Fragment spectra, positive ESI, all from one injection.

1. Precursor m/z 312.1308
108.0420 (6), 110.0383 (5), 135.0006 (4), 180.0877 (100, C7H10N5O+), 181.0837 (10, C8H11N3O2+•), 182.0979 (5), 188.0722 (4), 208.0290 (4), 226.0366 (18), 227.0537 (6), 244.0475 (7)
Annotation?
Ion C12H18N5O5+, likely [M+H]+ of C12H17N5O5; structure open. Estimated probability 0.86. tR 0.6 min.
Possible structures for C12H17N5O5 [M+H]+ (probability): N2,N2-Dimethylguanosine, CN(C)c1nc2c(ncn2C2OC(CO)C(O)C2O)c(=O)[nH]1 0.46; something else 0.54

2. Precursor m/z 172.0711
82.0531 (6), 98.0461 (20), 111.0414 (25, C4H5N3O+•), 112.0444 (2), 128.0447 (100, C4H6N3O2+ loss of C2H4O), 129.0475 (8)
Best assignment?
Likely Metronidazole, Cc1ncc([N+](=O)[O-])n1CCO (C6H9N3O3, [M+H]+). This scan alone may not settle the call. Estimated probability 0.84. tR 0.7 min.
Possible structures for C6H9N3O3 [M+H]+ (probability): Metronidazole, Cc1ncc([N+](=O)[O-])n1CCO 0.84; something else 0.16

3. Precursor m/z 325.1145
111.0404 (4), 128.0443 (97), 129.0492 (9), 152.0638 (7), 172.0722 (100, C9H11NNaO+), 173.0703 (7, C10H9N2O+), 174.0513 (32, C8H9NNaO2+), 175.0638 (6), 176.0725 (10), 177.0759 (4), 226.0385 (11)
Identity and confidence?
Ion formula C16H18N2NaO4+; adduct and structure open. This scan alone may not settle the call. Estimated probability 0.94. tR 0.7 min.
Possible structures for C8H9NO2 [2M+Na]+ (probability): Acetaminophen, CC(=O)Nc1ccc(O)cc1 0.30; 3-Acetamidophenol, CC(=O)Nc1cccc(O)c1 0.03; something else 0.67

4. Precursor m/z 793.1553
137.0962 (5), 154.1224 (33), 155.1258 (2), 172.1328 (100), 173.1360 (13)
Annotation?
Small ions: 172.1328 C9H18NO2+, 154.1224 C9H16NO+, 137.0962 C9H13O+. tR 1.0 min.

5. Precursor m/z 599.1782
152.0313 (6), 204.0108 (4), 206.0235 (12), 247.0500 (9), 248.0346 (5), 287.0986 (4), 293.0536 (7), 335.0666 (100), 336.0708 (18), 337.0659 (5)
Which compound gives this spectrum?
Candidate ion formulas, none certain: C34H28N2NaO7+ 0.10. tR 1.6 min.

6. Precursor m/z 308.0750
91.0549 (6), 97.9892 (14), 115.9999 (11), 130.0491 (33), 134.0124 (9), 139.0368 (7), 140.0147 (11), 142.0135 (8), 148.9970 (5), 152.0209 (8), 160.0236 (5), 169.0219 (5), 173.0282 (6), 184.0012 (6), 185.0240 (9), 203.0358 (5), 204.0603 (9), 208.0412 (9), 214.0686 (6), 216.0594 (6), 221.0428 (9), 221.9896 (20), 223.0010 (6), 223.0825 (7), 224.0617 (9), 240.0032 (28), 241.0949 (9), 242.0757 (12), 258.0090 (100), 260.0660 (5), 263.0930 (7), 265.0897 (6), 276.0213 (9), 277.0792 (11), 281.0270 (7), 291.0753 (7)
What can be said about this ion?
Small ions: 142.0135 C5H4NO4+, 130.0491 C5H8NO3+. tR 1.6 min.

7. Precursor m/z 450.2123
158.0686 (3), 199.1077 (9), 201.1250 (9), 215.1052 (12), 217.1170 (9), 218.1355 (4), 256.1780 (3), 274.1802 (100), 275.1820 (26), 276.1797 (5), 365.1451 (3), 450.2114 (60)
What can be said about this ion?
Neutral losses: C6H8O6 to 274.1802. tR 2.3 min.

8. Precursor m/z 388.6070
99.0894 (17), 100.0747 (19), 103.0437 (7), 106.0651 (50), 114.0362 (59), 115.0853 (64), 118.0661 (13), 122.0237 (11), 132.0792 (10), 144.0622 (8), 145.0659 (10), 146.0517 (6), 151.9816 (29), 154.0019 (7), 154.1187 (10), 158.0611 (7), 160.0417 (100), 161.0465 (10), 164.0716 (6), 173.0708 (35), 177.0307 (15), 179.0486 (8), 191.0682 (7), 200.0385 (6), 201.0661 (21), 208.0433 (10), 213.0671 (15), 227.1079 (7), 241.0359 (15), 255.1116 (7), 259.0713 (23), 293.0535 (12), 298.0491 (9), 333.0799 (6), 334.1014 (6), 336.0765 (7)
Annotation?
Small ions: 115.0853 C5H11N2O+, 106.0651 C7H8N+. tR 2.8 min.

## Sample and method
Sample origin: Homo sapiens
Instrument: maXis
Run details: material: plasma
Project: S aureus infection biomarkers
Tags: GNPS, Metabolomics, plasma, human
